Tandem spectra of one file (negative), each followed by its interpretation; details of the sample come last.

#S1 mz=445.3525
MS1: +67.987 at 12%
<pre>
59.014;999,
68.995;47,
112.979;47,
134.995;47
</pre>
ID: Low-mass fragments fit 59.014 C2H3O2-. Formula candidates: C25H49O6- 0.13. It comes off at 0.5 min.

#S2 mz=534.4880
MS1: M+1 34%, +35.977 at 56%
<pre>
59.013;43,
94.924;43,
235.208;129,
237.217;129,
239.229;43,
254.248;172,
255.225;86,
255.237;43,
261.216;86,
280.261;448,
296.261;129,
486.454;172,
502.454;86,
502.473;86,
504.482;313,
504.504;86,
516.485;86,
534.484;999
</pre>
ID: Tentative composition C34H64NO3-. This scan alone may not settle the call. It comes off at 0.5 min.

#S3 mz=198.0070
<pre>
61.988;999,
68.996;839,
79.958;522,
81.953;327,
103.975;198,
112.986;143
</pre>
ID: Reads as inorganic or metal-containing ion. (p = 0.65). It comes off at 0.5 min.

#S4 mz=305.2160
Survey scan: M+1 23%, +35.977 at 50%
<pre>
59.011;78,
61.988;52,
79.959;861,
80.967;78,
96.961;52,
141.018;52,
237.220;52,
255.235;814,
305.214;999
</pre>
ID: Tentative composition C16H33O3S-. It comes off at 0.5 min.

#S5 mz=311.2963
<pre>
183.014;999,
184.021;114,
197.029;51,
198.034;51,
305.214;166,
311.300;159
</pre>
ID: Tentative composition C20H39O2-. It comes off at 0.5 min.

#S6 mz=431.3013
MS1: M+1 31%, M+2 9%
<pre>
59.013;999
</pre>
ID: Low-mass fragments fit 59.013 C2H3O2-. Formula candidates: C24H39N4O3- 0.20. It comes off at 0.5 min.

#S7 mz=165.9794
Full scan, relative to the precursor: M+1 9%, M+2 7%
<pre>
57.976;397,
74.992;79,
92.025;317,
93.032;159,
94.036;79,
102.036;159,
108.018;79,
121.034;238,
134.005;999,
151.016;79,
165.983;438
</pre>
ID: Ion formula C7H4NS2-; adduct and structure open. This scan alone may not settle the call. Some main peaks are unassigned, so the spectrum may be mixed. It comes off at 0.5 min.

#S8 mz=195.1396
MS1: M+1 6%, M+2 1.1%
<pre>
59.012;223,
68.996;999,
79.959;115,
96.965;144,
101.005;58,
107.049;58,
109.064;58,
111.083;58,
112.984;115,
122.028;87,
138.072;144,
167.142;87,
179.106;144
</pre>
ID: Ion C12H19O2-, likely [M-H]- of C12H20O2; structure open. Some main peaks are unassigned, so the spectrum may be mixed. It comes off at 0.5 min.

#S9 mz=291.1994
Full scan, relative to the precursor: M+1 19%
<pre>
79.956;999,
80.966;70 (HO3S-),
96.962;47,
112.986;47,
190.109;47,
247.164;70,
248.011;47,
270.065;47,
291.199;630 (C15H31O3S- (precursor))
</pre>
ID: Tentative composition C15H31O3S-. This ion alone may not settle the call. (p = 0.82). It comes off at 0.5 min.

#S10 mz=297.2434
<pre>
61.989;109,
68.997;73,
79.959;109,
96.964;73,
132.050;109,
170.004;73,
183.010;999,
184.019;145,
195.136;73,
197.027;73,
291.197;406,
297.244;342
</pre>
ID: Ion formula C18H33O3-; adduct and structure open. Some main peaks are unassigned, so the spectrum may be mixed. The spectrum may be mixed. It comes off at 0.5 min.

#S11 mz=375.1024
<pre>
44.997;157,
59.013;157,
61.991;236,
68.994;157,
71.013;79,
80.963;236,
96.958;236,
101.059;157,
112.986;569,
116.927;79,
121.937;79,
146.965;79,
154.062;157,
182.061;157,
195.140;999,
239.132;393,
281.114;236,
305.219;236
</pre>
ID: Low-mass fragments fit 71.013 C3H3O2-, 59.013 C2H3O2-. It comes off at 0.5 min.

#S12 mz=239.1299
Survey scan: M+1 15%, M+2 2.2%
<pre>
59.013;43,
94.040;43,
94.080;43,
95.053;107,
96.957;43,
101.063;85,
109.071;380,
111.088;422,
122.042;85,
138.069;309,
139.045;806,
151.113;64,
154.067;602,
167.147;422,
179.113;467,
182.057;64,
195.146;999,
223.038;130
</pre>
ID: Ion formula C13H19O4-; adduct and structure open. This scan alone may not settle the call. Some main peaks are unassigned, so the spectrum may be mixed. It comes off at 0.6 min.

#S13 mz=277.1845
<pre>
59.014;180 (C2H3O2-),
77.038;84 (C6H5-),
79.956;999,
80.967;148,
93.032;282,
127.111;44,
134.037;44,
139.041;118,
154.065;55,
195.146;99,
205.165;74,
233.186;80,
277.182;447 (C14H29O3S- (precursor))
</pre>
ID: Tentative composition C14H29O3S-. The call may need more than this one scan. (p = 0.66). It comes off at 0.6 min.
Chance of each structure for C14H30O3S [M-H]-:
  tetradecane-1-sulfonic acid, CCCCCCCCCCCCCCS(=O)(=O)O 0.17
  other 0.83

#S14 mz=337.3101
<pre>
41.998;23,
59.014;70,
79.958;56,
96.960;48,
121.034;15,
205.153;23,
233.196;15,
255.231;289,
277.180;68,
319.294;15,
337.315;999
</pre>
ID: Low-mass fragments fit 59.014 C2H3O2-. Formula candidates: C22H41O2- 0.33. It comes off at 0.6 min.

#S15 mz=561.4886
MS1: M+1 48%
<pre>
255.233;922 (C16H31O2-),
256.233;51,
271.080;51,
272.094;51,
281.246;41 (C18H33O2-),
283.265;682 (C18H35O2-),
371.059;41,
388.252;145,
429.075;103,
561.489;999 (C36H65O4- (precursor))
</pre>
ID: Ion C36H65O4-, likely [M-H]- of C36H66O4; structure open. (p = 0.71). It comes off at 0.6 min.

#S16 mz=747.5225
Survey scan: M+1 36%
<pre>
152.998;8,
253.219;10 (C16H29O2-),
255.231;35 (C16H31O2-),
281.246;88 (C18H33O2-),
282.253;6,
391.229;6 (C26H31O3-),
465.258;5 (C22H42O8P-),
745.504;110,
747.516;999 (C40H76O10P- (precursor))
</pre>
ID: Ion formula C40H76O10P-; adduct and structure open. Likely class: Glycerophospholipids. (p = 1.00). It comes off at 0.6 min.

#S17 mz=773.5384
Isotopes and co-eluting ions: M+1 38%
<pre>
281.249;119 (C18H33O2-),
417.233;8,
491.275;7 (C24H44O8P-),
745.501;5 (C40H74O10P- loss of C2H4),
747.516;98 (C40H76O10P- loss of C2H2),
748.519;8,
773.532;999 (C42H78O10P- (precursor))
</pre>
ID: Ion C42H78O10P-, likely [M-H]- of C42H79O10P; structure open. Likely class: Glycerophospholipids. (p = 0.81). It comes off at 0.6 min.

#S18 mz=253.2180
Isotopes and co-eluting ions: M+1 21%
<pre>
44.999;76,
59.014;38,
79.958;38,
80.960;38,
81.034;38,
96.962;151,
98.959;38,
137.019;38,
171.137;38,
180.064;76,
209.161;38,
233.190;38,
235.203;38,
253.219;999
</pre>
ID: Ion formula C16H29O2-; adduct and structure open. This scan alone may not settle the call. It comes off at 0.6 min.

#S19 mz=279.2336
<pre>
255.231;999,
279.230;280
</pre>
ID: Tentative composition C18H31O2-. May be an in-source fragment. It comes off at 0.6 min.

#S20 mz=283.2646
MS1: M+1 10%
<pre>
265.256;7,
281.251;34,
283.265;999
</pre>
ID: Tentative composition C18H35O2-. This scan alone may not settle the call. It comes off at 0.6 min.

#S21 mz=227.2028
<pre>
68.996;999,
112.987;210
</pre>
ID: Ion C14H27O2-, likely [M-H]- of C14H28O2; structure open. Some main peaks are unassigned, so the spectrum may be mixed. It comes off at 0.6 min.

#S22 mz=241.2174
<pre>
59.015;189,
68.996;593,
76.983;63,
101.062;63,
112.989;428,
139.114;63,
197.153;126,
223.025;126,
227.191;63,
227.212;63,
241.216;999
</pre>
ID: Tentative composition C15H29O2-. It comes off at 0.6 min.

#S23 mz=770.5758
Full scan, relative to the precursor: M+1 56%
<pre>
281.249;440 (C18H33O2-),
282.256;29,
283.246;18,
327.234;86 (C22H31O2-),
506.319;20,
746.510;280,
747.516;42,
770.569;999 (C43H81NO8P- (precursor))
</pre>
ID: Ion C43H81NO8P-, likely [M-H]- of C43H82NO8P; structure open. (p = 0.99). It comes off at 0.6 min.

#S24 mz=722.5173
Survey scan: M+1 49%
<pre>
253.216;87 (C16H29O2-),
255.231;29 (C16H31O2-),
281.246;34 (C18H33O2-),
303.233;727 (C20H31O2-),
304.230;30 (C19H30NO2-),
436.283;89 (C21H43NO6P-),
716.526;341,
722.508;999 (C41H73NO7P- (precursor))
</pre>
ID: Ion C41H73NO7P-, likely [M-H]- of C41H74NO7P; structure open. Likely class: Glycerophospholipids. (p = 0.86). It comes off at 0.6 min.

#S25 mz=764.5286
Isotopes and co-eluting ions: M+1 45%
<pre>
227.199;19 (C14H27O2-),
255.235;24,
281.249;86 (C18H33O2-),
283.239;27,
301.208;35,
303.231;283 (C20H31O2-),
327.237;119,
329.245;20,
436.280;33 (C21H43NO6P-),
478.296;37 (C23H45NO7P-),
690.509;195,
746.514;410 (C43H73NO7P- loss of H2O),
747.524;59,
764.527;999 (C43H75NO8P- (precursor))
</pre>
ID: Ion C43H75NO8P-, likely [M-H]- of C43H76NO8P; structure open. Likely class: Glycerophospholipids. This scan alone may not settle the call. (p = 0.92). It comes off at 0.6 min.

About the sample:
Organism: Homo sapiens
MS platform: ABI Sciex 6600 TripleTOF
Sample: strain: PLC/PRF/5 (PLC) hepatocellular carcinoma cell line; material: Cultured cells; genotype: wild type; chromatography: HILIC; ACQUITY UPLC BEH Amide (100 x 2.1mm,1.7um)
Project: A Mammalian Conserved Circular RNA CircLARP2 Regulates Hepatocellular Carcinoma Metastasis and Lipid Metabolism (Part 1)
